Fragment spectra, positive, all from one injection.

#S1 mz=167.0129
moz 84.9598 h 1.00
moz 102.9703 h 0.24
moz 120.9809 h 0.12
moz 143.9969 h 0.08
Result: Likely inorganic or metal-containing ion. Elutes at 545 s.

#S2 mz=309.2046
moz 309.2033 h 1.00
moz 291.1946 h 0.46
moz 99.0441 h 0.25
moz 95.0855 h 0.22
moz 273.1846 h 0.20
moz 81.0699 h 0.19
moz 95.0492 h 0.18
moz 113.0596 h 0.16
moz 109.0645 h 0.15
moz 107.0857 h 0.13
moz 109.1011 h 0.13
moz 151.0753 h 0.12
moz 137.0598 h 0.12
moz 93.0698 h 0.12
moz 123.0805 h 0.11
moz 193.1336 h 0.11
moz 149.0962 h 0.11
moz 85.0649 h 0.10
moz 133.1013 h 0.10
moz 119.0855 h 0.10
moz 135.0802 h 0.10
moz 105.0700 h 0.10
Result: Mass differences fit H2O to 291.1946, 2 H2O to 273.1846. Best ion formula, uncertain: C18H29O4+. A better scan would help confirm this. Elutes at 547 s.

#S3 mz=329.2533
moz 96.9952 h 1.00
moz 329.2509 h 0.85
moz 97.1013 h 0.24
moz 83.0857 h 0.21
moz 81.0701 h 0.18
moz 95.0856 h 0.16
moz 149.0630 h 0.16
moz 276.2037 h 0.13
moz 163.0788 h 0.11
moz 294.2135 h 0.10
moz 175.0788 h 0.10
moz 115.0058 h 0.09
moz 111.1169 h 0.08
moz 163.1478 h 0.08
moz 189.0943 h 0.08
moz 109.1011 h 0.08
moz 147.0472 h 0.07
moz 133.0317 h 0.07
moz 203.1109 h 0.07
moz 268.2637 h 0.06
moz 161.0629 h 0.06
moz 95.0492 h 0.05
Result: By mass alone: 111.1169 C8H15+, 97.1013 C7H13+, 95.0856 C7H11+, 83.0857 C6H11+, 81.0701 C6H9+. Elutes at 544 s.

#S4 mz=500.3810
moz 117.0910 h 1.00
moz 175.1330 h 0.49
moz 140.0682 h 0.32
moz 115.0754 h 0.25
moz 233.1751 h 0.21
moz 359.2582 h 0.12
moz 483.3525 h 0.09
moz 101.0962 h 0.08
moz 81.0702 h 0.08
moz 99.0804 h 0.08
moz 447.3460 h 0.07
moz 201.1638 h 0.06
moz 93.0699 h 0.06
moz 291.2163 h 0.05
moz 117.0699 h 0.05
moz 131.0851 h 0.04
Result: Assigned ions: 233.1751 C12H25O4+, 175.1330 C9H19O3+, 117.0910 C6H13O2+, 115.0754 C6H11O2+. Likely PPG (8), CC(O)COC(C)COC(C)COC(C)COC(C)COC(C)COC(C)COC(C)CO (C24H50O9, [M+NH4]+). Elutes at 548 s.
Possible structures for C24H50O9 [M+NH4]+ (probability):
PPG (8), CC(O)COC(C)COC(C)COC(C)COC(C)COC(C)COC(C)COC(C)CO 0.74
OCCCOCCCOCCCOCCCOCCCOCCCOCCCOCCCO 0.05
CC(O)COC(C)COC(C)COC(C)COCC(C)OCC(C)OCC(C)OCC(C)O 0.04
something else 0.17

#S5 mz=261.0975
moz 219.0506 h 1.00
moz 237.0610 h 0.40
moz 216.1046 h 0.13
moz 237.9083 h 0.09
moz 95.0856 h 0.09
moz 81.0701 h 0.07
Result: Mass differences fit C3H6 to 219.0506. By mass alone: 95.0856 C7H11+, 81.0701 C6H9+. Elutes at 533 s.

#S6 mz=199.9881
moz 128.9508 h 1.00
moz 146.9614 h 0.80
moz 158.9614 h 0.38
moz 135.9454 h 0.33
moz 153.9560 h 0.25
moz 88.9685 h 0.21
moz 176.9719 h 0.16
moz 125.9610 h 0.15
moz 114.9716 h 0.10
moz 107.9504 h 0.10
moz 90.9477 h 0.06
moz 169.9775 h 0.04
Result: Likely inorganic or metal-containing ion. Elutes at 542 s.

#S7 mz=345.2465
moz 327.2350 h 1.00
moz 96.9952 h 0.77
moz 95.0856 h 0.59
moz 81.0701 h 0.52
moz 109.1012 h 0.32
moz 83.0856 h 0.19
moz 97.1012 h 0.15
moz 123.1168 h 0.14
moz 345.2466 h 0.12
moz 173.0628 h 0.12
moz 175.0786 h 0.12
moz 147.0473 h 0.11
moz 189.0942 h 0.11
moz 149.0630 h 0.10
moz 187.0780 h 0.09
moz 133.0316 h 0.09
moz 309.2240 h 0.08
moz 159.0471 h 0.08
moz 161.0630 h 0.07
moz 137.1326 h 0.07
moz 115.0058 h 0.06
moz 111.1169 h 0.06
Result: Mass differences fit H2O to 327.2350. Tentative formulas, best first: C19H37O3S+ (97% of fragment height). Assuming C19H37O3S+: peaks explained: 327.2350 C19H35O2S+, 96.9952 CH5O3S+. Elutes at 542 s.

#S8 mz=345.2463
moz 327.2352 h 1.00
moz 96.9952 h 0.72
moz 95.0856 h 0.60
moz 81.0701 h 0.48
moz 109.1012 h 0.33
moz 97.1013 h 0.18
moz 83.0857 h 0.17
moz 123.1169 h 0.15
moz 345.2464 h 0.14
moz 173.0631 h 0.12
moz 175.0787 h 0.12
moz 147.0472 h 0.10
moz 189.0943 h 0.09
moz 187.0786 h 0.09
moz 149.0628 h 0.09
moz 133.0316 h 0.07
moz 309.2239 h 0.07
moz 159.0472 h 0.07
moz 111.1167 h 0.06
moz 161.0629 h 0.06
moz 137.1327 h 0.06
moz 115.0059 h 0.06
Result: Mass differences fit H2O to 327.2352. Tentative formulas, best first: C19H37O3S+ (100% of fragment height). Assuming C19H37O3S+: fragment formulas: 327.2352 C19H35O2S+, 96.9952 CH5O3S+. Elutes at 547 s.

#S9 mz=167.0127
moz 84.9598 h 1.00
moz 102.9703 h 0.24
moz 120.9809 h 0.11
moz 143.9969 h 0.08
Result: Likely inorganic or metal-containing ion. Elutes at 537 s.

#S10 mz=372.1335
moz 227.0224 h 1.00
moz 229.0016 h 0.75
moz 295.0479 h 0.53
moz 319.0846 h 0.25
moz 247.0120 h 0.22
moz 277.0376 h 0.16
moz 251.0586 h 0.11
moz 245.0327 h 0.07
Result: Tentative formulas, best first: C13H26NO9S+ (89% of fragment height). Elutes at 531 s.

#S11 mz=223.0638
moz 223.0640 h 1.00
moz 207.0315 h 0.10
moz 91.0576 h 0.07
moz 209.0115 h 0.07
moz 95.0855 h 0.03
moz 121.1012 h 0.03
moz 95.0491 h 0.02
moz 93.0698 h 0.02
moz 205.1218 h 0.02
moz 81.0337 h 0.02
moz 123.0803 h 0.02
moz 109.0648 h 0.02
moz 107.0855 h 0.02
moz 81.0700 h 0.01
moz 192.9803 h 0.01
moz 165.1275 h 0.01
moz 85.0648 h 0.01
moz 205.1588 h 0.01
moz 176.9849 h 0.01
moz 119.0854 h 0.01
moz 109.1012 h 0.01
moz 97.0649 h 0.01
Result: By mass alone: 81.0700 C6H9+. Elutes at 546 s.

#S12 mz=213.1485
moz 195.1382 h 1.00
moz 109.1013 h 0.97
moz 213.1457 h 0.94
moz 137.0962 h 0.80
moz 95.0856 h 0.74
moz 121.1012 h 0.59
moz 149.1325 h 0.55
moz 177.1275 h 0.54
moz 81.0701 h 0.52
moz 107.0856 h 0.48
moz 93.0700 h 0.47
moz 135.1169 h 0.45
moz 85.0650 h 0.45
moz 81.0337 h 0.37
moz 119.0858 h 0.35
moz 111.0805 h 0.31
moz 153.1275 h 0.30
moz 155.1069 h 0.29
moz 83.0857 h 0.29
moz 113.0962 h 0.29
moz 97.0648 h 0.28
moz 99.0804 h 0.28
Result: Mass differences fit H2O to 195.1382, 2 H2O to 177.1275, C2H4O2 to 153.1275, CH2O2 + H2O to 149.1325. By mass alone: 149.1325 C11H17+, 109.1013 C8H13+, 107.0856 C8H11+, 95.0856 C7H11+, 93.0700 C7H9+, 83.0857 C6H11+, 81.0701 C6H9+. Elutes at 539 s.

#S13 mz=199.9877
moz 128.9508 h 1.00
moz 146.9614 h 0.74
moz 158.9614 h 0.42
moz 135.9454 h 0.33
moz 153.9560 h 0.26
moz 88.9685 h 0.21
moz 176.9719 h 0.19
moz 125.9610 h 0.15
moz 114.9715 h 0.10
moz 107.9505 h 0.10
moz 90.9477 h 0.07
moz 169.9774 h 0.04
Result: Likely inorganic or metal-containing ion. Elutes at 535 s.

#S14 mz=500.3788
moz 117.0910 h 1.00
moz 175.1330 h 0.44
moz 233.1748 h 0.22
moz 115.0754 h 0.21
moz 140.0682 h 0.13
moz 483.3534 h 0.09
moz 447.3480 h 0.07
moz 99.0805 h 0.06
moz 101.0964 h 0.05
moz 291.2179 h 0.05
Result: Fragment formulas: 483.3534 C24H51O9+, 233.1748 C12H25O4+, 175.1330 C9H19O3+, 117.0910 C6H13O2+, 115.0754 C6H11O2+, 99.0805 C6H11O+. Likely PPG (8), CC(O)COC(C)COC(C)COC(C)COC(C)COC(C)COC(C)COC(C)CO (C24H50O9, [M+NH4]+). Class: Organooxygen compounds. Elutes at 546 s.
Possible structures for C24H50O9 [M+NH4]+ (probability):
PPG (8), CC(O)COC(C)COC(C)COC(C)COC(C)COC(C)COC(C)COC(C)CO 0.77
OCCCOCCCOCCCOCCCOCCCOCCCOCCCOCCCO 0.05
CC(O)COC(C)COC(C)COC(C)COCC(C)OCC(C)OCC(C)OCC(C)O 0.04
something else 0.14

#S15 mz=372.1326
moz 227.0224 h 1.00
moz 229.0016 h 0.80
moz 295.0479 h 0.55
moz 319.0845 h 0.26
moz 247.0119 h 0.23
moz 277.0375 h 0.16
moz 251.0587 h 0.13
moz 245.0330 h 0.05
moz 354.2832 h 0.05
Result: Tentative formulas, best first: C13H26NO9S+ (89% of fragment height). Elutes at 537 s.

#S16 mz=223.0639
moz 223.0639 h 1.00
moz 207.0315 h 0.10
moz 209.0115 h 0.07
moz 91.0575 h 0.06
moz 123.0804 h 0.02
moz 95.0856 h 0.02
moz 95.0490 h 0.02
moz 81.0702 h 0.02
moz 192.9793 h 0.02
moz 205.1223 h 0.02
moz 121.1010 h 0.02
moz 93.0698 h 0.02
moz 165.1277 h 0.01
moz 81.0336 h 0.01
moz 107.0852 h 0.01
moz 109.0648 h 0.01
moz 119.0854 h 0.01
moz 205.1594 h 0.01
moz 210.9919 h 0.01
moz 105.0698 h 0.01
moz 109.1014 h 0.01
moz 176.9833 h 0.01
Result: By mass alone: 95.0856 C7H11+, 81.0702 C6H9+. Elutes at 534 s.

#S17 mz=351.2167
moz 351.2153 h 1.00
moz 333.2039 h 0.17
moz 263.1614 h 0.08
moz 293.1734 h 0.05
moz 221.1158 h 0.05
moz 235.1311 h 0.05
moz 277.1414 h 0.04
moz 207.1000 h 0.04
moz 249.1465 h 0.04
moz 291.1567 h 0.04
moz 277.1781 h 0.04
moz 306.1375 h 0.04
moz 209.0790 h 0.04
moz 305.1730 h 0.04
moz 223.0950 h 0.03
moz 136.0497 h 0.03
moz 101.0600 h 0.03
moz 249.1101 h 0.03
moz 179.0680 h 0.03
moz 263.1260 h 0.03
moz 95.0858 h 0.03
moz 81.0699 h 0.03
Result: Mass differences fit C2H6O to 305.1730. Fragment formulas: 333.2039 C20H29O4+, 293.1734 C17H25O4+. Best ion formula, uncertain: C20H31O5+. Elutes at 540 s.

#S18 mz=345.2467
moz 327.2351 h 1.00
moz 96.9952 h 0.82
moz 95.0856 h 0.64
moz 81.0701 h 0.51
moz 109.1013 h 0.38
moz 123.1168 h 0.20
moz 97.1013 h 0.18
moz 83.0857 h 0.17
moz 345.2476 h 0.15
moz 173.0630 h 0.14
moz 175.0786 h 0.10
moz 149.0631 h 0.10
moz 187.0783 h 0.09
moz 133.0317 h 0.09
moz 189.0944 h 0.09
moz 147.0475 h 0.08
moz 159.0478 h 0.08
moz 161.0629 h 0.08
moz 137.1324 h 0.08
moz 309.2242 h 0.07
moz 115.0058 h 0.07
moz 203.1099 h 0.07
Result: Mass differences fit H2O to 327.2351. By mass alone: 109.1013 C8H13+, 97.1013 C7H13+, 95.0856 C7H11+, 83.0857 C6H11+, 81.0701 C6H9+. Tentative formulas, best first: C19H37O3S+ (97% of fragment height). Elutes at 530 s.

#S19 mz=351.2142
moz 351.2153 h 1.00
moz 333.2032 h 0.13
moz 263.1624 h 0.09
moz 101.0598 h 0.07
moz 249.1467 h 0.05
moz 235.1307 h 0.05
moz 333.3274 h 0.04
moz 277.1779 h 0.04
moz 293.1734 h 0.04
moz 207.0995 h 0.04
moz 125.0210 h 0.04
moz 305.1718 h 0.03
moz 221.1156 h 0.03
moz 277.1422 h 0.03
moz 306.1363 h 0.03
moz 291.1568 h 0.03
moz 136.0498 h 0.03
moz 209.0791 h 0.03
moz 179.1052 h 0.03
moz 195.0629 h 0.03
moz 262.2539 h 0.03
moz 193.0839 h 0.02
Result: Mass differences fit H2O to 333.2032, C2H6O to 305.1718. Best ion formula, uncertain: C20H31O5+. A better scan would help confirm this. Elutes at 534 s.

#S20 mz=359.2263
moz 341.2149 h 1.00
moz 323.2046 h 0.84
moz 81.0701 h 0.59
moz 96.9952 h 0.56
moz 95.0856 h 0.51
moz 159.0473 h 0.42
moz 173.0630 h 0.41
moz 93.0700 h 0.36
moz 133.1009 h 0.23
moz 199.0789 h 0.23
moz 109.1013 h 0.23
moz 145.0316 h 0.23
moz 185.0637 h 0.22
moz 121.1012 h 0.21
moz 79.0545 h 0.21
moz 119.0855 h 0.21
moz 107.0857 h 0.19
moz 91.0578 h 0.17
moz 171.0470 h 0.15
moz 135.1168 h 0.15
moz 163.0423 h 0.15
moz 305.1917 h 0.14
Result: Likely metal adduct ion. Elutes at 536 s.

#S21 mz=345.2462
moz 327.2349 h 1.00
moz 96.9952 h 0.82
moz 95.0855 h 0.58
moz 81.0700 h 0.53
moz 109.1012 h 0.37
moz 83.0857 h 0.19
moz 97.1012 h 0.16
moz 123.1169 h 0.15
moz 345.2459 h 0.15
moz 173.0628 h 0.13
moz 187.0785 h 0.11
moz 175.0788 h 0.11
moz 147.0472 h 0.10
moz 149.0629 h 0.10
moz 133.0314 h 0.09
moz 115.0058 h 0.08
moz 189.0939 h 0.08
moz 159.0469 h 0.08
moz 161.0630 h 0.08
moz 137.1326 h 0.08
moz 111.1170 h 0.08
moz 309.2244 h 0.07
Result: Mass differences fit H2O to 327.2349. By mass alone: 137.1326 C10H17+, 123.1169 C9H15+, 111.1170 C8H15+, 97.1012 C7H13+, 83.0857 C6H11+, 81.0700 C6H9+. Tentative formulas, best first: C19H37O3S+ (97% of fragment height). Elutes at 536 s.

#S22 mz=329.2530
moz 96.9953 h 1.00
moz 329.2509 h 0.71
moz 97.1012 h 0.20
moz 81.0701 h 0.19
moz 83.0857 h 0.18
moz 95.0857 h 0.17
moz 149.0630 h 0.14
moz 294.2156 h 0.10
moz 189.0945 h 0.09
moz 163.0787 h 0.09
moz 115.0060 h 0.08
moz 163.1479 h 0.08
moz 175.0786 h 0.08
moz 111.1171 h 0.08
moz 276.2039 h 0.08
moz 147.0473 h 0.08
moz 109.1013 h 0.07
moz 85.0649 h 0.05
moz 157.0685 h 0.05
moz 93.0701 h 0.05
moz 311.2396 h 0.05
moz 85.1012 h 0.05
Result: Mass differences fit H2O + NH3 to 294.2156. By mass alone: 111.1171 C8H15+, 109.1013 C8H13+, 97.1012 C7H13+, 95.0857 C7H11+, 83.0857 C6H11+, 81.0701 C6H9+. Elutes at 532 s.

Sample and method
Sample: blank or medium control
